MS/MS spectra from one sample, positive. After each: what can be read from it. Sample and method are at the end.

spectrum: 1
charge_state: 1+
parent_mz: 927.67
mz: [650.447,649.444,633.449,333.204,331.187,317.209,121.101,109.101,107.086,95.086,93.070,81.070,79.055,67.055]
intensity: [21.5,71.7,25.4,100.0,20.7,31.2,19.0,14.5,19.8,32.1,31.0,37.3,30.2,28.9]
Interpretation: Fragments with one fitting formula: 109.101 C8H13+, 107.086 C8H11+, 95.086 C7H11+, 93.070 C7H9+, 81.070 C6H9+, 79.055 C6H7+, 67.055 C5H7+. RT = 10.3 min

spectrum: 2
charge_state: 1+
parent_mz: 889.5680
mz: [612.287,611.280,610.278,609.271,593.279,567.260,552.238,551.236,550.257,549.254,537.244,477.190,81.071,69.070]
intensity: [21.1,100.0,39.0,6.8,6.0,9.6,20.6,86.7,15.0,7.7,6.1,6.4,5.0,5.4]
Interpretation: Fragments with one fitting formula: 81.071 C6H9+, 69.070 C5H9+. RT = 10.3 min

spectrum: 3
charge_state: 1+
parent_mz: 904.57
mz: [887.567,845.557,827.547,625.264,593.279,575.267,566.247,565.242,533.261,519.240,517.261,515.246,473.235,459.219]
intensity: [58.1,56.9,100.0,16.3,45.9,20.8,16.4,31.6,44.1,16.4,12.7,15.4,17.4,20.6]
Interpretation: C55H75N4O7+; most likely C55H74N4O7 as [M+H]+. No structure assigned. Class: Tetrapyrroles and derivatives. The selected precursor is its M+1 isotope peak. RT = 10.3 min

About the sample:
Organism or sample type: Euphorbiaceae
Acquired on: Q-Exactive Plus
Preparation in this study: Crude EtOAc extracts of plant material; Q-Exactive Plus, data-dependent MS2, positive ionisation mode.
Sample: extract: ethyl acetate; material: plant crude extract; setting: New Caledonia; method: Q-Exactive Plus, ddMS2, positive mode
Project: New Caledonian Euphorbiaceae part1
MassIVE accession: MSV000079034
